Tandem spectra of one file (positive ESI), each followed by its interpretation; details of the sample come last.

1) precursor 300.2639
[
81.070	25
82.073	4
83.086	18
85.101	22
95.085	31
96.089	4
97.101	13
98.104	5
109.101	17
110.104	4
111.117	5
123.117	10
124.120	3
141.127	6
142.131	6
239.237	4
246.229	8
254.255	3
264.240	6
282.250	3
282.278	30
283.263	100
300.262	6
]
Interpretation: By mass alone: 141.127 C9H17O+, 123.117 C9H15+, 111.117 C8H15+, 109.101 C8H13+, 97.101 C7H13+, 95.085 C7H11+, 85.101 C6H13+, 83.086 C6H11+, 81.070 C6H9+. No formula scored well. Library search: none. RT = 354 s

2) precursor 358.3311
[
81.070	12 = C6H9+
83.086	6 = C6H11+
90.055	5 = C3H8NO2+
95.086	11 = C7H11+
97.101	6 = C7H13+
109.101	7 = C8H13+
123.117	3
266.285	5 = C18H36N+ (C3H8O3 lost)
268.299	4 = C18H38N+ (C3H6O3 lost)
280.299	32 = C19H38N+ (C2H6O3 lost)
284.294	4 = C18H38NO+ (C3H6O2 lost)
298.310	17 = C19H40NO+ (C2H4O2 lost)
322.310	13 = C21H40NO+ (2 H2O lost)
340.321	100 = C21H42NO2+ (H2O lost)
]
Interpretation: Likely the lipid Cer 21:0;O2 (C21H43NO3, [M+H]+). RT = 356 s

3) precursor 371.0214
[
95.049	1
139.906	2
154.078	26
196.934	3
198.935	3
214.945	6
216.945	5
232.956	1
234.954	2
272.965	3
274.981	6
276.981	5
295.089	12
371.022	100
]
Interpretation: Likely inorganic or metal-containing ion. RT = 357 s

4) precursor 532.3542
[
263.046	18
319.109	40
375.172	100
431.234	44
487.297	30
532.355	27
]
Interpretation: Mass differences fit C2H7N to 487.297. Ranked ion formulas (unconfirmed): C31H51NO4P+ (100% of fragment height). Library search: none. RT = 359 s

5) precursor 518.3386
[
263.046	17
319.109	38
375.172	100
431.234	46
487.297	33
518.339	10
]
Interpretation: Mass differences fit CH5N to 487.297. Ranked ion formulas (unconfirmed): C30H49NO4P+ (100% of fragment height). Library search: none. RT = 360 s

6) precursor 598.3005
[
143.070	100 = C7H11O3+
173.096	43 = C12H13O+
191.106	5 = C12H15O2+
211.096	16 = C11H15O4+
259.133	8 = C16H19O3+
277.143	12 = C16H21O4+
305.153	5 = C21H21O2+
495.237	5 = C29H35O7+ (C4H9NO2 lost)
]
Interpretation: [M+NH4]+ of C33H40O9; best candidate, uncertain: C=C(C)C(=O)OCC(O)COc1ccc(C(C)(C)c2ccc(OCC(COC(=O)C(=C)C)OC(=O)C(=C)C)cc2)cc1. RT = 360 s.
Structure candidates for C33H40O9 [M+NH4]+, most likely first: C=C(C)C(=O)OCC(O)COc1ccc(C(C)(C)c2ccc(OCC(COC(=O)C(=C)C)OC(=O)C(=C)C)cc2)cc1: 0.70 | C=C(C)OC(=O)CC(O)COc1ccc(C(C)(C)c2ccc(OCC(COC(=O)C(=C)C)OC(=O)C(=C)C)cc2)cc1: 0.05 | other: 0.25

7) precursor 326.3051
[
79.054	3 = C6H7+
81.070	20 = C6H9+
82.073	3
83.086	15 = C6H11+
84.081	3 = C5H10N+
85.065	1 = C5H9O+
85.101	1
93.070	6 = C7H9+
95.085	20 = C7H11+
96.089	3
97.064	1 = C6H9O+
97.101	11 = C7H13+
102.091	3 = C5H12NO+
107.086	5 = C8H11+
109.101	12 = C8H13+
111.080	1
111.117	5 = C8H15+
121.101	12 = C9H13+
123.116	6 = C9H15+
135.117	11 = C10H15+ (C10H25NO2 lost)
137.132	2 = C10H17+ (C10H23NO2 lost)
149.132	4 = C11H17+ (C9H23NO2 lost)
151.148	1
163.148	1
186.222	9 = C12H28N+ (C8H12O2 lost)
247.242	4 = C18H31+ (C2H9NO2 lost)
265.253	4 = C18H33O+ (C2H7NO lost)
282.280	1
290.256	1
308.206	6
308.265	8
308.295	18 = C20H38NO+ (H2O lost)
309.278	35 = C20H37O2+ (NH3 lost)
309.312	1
326.305	100 = precursor
]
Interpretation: A weak lead: NAE 18:1, C20H39NO2, [M+H]+. RT = 364 s

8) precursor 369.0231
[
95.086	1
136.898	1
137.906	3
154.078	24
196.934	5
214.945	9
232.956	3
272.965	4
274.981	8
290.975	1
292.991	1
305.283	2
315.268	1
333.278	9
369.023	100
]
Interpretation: Likely inorganic or metal-containing ion. RT = 364 s

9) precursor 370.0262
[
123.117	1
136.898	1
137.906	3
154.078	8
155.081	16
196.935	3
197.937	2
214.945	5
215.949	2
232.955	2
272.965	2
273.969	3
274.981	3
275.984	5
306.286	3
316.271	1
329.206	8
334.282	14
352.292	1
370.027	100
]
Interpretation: Likely inorganic or metal-containing ion. RT = 365 s

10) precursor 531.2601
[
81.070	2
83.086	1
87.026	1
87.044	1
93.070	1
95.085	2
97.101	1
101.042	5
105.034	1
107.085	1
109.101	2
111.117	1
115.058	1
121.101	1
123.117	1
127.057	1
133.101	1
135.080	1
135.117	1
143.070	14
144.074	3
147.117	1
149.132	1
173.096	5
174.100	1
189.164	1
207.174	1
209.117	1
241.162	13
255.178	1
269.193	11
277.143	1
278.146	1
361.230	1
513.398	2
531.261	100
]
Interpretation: Ion formula probably C29H39O9+. A better scan would help confirm this. RT = 367 s

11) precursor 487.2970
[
263.046	37 = C13H12O4P+
319.109	48 = C17H20O4P+ (C12H24 lost)
375.172	100 = C21H28O4P+ (C8H16 lost)
431.234	22 = C25H36O4P+ (C4H8 lost)
]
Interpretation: [M+H]+ of C29H43O4P; best candidate, uncertain: CC(C)(C)c1cc2c(c(C(C)(C)C)c1)OP(=O)(O)Oc1c(cc(C(C)(C)C)cc1C(C)(C)C)C2. RT = 367 s.
Structure candidates for C29H43O4P [M+H]+, most likely first: CC(C)(C)c1cc2c(c(C(C)(C)C)c1)OP(=O)(O)Oc1c(cc(C(C)(C)C)cc1C(C)(C)C)C2: 0.54 | CC(C)(C)c1ccc2c(C(C)(C)C)c1Cc1c(C(C)(C)C)ccc(c1C(C)(C)C)OP(=O)(O)O2: 0.04 | COP1(=O)Oc2c(cc(C(C)(C)C)cc2C(C)(C)C)-c2cc(C(C)(C)C)cc(C(C)(C)C)c2O1: 0.04 | CC(C)(C)c1cc2c(c(C(C)(C)C)c1)Cc1c(cc(C(C)(C)C)cc1C(C)(C)C)OP(=O)(O)O2: 0.04 | other: 0.34

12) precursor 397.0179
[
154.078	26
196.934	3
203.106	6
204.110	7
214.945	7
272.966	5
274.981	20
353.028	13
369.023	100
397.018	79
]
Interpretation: Mass differences fit CO to 369.023, CO2 to 353.028. Ranked ion formulas (unconfirmed): C19H14BrN2O3+ (79% of fragment height). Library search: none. RT = 368 s

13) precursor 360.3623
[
91.054	41 = C7H7+
268.299	27 = C18H38N+ (C7H8 lost)
360.362	100 = precursor
]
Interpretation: Cetalkonium, CCCCCCCCCCCCCCCC[N+](C)(C)Cc1ccccc1 or a close isomer (C25H46N, [M]+). Likely class: Benzene and substituted derivatives. RT = 370 s.
Structure candidates for C25H46N [M]+, most likely first: Cetalkonium, CCCCCCCCCCCCCCCC[N+](C)(C)Cc1ccccc1: 0.97 | other: 0.03

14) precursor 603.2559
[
87.044	2 = C4H7O2+
107.049	3 = C7H7O+
131.049	5 = C9H7O+
133.065	2 = C9H9O+
135.044	16 = C8H7O2+
135.080	2 = C9H11O+
143.070	40 = C7H11O3+
145.065	5 = C10H9O+
145.101	2 = C11H13+
147.081	3 = C10H11O+
149.060	2 = C9H9O2+
161.096	1
173.096	31 = C12H13O+
203.106	2
277.142	1
603.256	100 = precursor
]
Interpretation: [M+Na]+ of C33H40O9; best candidate, uncertain: C=C(C)C(=O)OCC(O)COc1ccc(C(C)(C)c2ccc(OCC(COC(=O)C(=C)C)OC(=O)C(=C)C)cc2)cc1. RT = 371 s.
Structure candidates for C33H40O9 [M+Na]+, most likely first: C=C(C)C(=O)OCC(O)COc1ccc(C(C)(C)c2ccc(OCC(COC(=O)C(=C)C)OC(=O)C(=C)C)cc2)cc1: 0.53 | other: 0.47

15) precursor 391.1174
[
149.024	14 = C8H5O3+
167.033	3 = C8H7O4+
309.150	2
323.198	1
327.162	4
350.274	1
376.094	28 = C22H16O6+•
391.118	100 = precursor
]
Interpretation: Ion formula probably C23H19O6+. RT = 374 s

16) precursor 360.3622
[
91.054	31 = C7H7+
268.300	21 = C18H38N+ (C7H8 lost)
360.362	100 = precursor
]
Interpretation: Cetalkonium, CCCCCCCCCCCCCCCC[N+](C)(C)Cc1ccccc1 or a close isomer (C25H46N, [M]+). Likely class: Benzene and substituted derivatives. RT = 377 s.
Structure candidates for C25H46N [M]+, most likely first: Cetalkonium, CCCCCCCCCCCCCCCC[N+](C)(C)Cc1ccccc1: 0.97 | other: 0.03

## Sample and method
Organism: Homo sapiens
Acquired on: Q Exactive
Run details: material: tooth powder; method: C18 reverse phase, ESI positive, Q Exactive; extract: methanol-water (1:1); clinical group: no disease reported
Dataset: phase2 1000 teeth
Tags: Teeth, Stains
